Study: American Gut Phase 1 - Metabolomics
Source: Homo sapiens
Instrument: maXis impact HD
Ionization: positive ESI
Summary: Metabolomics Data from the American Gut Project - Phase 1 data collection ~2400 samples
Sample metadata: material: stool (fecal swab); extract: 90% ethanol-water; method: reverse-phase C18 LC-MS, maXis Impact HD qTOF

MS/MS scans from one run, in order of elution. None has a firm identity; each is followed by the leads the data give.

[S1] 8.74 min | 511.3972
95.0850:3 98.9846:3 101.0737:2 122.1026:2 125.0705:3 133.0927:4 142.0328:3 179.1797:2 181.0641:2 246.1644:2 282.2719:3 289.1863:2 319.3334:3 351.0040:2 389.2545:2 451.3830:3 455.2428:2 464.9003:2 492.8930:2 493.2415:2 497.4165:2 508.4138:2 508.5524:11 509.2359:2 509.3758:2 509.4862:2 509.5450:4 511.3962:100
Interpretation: Best ion formula, uncertain: C28H56NaO6+. A better scan would help confirm this.

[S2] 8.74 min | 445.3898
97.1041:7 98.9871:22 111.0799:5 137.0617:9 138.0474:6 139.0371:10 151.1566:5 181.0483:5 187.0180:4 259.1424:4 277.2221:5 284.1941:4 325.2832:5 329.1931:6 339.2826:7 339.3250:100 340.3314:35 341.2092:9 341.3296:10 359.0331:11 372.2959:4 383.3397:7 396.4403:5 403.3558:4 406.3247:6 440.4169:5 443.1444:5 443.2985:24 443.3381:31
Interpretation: Best ion formula, uncertain: C26H53O5+. A better scan would help confirm this.

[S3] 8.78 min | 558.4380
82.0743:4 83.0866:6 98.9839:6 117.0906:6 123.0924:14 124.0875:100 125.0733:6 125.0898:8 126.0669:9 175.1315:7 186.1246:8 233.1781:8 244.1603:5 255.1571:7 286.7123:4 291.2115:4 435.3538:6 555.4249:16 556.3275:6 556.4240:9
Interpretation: Low-mass fragments fit 126.0669 C5H8N3O+, 124.0875 C6H10N3+, 123.0924 C7H11N2+.

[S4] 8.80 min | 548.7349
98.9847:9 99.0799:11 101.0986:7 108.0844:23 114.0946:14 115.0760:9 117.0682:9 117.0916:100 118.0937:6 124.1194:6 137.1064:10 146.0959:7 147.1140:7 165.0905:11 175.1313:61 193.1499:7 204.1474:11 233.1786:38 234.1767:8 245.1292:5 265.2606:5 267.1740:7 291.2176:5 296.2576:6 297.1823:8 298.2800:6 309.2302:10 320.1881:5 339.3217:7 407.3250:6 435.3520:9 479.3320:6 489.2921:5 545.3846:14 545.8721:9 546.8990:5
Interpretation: Low-mass fragments fit 117.0916 C6H13O2+, 115.0760 C6H11O2+.

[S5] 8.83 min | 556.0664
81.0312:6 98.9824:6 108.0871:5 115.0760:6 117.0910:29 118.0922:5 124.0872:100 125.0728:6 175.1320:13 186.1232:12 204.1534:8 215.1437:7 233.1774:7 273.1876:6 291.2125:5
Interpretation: Low-mass fragments fit 124.0872 C6H10N3+, 117.0910 C6H13O2+, 115.0760 C6H11O2+.

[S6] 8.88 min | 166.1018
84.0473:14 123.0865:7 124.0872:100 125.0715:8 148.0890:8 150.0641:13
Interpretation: Not annotated.

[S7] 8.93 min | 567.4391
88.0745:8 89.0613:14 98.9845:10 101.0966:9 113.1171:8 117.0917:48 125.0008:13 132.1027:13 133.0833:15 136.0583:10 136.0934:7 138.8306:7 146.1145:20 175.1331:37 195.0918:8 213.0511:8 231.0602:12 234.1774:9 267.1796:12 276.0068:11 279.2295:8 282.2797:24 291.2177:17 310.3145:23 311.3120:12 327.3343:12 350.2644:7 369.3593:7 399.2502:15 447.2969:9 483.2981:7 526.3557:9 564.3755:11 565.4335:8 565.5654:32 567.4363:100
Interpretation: Low-mass fragments fit 132.1027 C6H14NO2+, 117.0917 C6H13O2+, 101.0966 C6H13O+.

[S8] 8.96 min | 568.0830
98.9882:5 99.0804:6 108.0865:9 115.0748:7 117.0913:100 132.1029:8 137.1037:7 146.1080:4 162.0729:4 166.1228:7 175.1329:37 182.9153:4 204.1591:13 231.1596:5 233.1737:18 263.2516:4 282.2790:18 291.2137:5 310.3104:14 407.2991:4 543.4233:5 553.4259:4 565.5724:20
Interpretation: Low-mass fragments fit 166.1228 C10H16NO+, 117.0913 C6H13O2+, 99.0804 C6H11O+.

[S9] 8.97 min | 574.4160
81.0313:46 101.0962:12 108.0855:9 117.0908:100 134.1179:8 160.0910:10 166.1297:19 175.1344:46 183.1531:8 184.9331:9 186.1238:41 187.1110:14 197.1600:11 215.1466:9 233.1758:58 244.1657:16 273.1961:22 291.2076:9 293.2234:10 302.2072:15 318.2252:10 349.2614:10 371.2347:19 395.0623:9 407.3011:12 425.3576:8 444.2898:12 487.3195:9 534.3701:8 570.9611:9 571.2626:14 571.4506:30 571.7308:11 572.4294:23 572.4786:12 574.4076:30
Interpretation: Low-mass fragments fit 134.1179 C6H16NO2+, 117.0908 C6H13O2+, 101.0962 C6H13O+.

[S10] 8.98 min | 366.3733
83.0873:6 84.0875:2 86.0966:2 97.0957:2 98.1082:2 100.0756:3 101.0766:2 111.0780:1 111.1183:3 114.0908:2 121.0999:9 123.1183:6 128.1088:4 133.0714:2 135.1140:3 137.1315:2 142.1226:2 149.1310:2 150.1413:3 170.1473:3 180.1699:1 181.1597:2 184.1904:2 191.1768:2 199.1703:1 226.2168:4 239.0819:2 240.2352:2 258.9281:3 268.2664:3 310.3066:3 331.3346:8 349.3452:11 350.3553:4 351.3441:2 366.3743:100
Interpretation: Ion formula C24H48NO+; adduct and structure open.

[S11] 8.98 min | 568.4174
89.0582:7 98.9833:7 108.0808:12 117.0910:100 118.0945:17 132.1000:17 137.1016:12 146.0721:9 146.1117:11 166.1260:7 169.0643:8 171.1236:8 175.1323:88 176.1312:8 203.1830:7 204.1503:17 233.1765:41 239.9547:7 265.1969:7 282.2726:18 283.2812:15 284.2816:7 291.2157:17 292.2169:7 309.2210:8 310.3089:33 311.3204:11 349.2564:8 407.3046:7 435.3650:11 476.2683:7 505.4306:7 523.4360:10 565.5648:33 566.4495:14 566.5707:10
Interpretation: Low-mass fragments fit 146.0721 C8H8N3+, 117.0910 C6H13O2+, 108.0808 C7H10N+.

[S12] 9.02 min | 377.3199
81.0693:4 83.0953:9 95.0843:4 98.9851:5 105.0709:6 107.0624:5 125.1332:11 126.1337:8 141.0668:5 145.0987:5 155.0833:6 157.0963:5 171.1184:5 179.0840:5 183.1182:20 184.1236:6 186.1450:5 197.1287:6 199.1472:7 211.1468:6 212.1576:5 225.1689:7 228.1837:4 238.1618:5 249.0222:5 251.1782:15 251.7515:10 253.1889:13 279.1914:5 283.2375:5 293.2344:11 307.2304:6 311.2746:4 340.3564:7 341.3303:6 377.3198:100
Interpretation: Ion formula C28H41+; adduct and structure open. A better scan would help confirm this.

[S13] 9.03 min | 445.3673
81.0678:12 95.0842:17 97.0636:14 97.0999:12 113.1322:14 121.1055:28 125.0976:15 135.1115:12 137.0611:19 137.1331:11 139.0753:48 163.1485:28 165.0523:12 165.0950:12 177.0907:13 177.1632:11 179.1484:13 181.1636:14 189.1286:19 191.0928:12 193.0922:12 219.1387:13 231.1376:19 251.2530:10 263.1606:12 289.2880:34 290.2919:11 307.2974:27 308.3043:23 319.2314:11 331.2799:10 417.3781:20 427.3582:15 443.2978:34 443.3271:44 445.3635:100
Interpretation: Precursor loses H2O to 427.3582. Low-mass fragments fit 163.1485 C12H19+, 137.1331 C10H17+, 113.1322 C8H17+.

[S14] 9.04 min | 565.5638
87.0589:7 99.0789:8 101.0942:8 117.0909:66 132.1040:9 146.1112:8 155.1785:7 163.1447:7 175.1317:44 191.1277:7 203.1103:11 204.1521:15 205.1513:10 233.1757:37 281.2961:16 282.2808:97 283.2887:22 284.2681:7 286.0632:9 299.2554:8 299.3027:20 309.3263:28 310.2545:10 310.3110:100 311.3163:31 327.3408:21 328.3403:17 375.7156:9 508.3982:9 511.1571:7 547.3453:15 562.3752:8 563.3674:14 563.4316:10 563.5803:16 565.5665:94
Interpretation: Low-mass fragments fit 163.1447 C7H19N2O2+, 117.0909 C6H13O2+.

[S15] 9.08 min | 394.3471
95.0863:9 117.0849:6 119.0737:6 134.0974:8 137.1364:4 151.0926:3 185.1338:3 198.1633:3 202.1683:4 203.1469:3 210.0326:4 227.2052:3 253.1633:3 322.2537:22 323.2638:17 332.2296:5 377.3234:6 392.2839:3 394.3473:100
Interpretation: Likely DODPA, CC(C)(C)CC(C)(C)c1ccc(Nc2ccc(C(C)(C)CC(C)(C)C)cc2)cc1 (C28H43N, [M+H]+).

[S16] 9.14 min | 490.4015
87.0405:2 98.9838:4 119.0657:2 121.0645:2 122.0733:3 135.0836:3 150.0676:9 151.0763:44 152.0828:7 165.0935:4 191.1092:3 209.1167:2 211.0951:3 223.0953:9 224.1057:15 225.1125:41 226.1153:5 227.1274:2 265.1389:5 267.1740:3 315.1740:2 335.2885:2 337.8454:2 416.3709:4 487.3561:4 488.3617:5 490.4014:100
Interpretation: Ranked ion formulas (unconfirmed): C27H57NO4P+ 0.18.
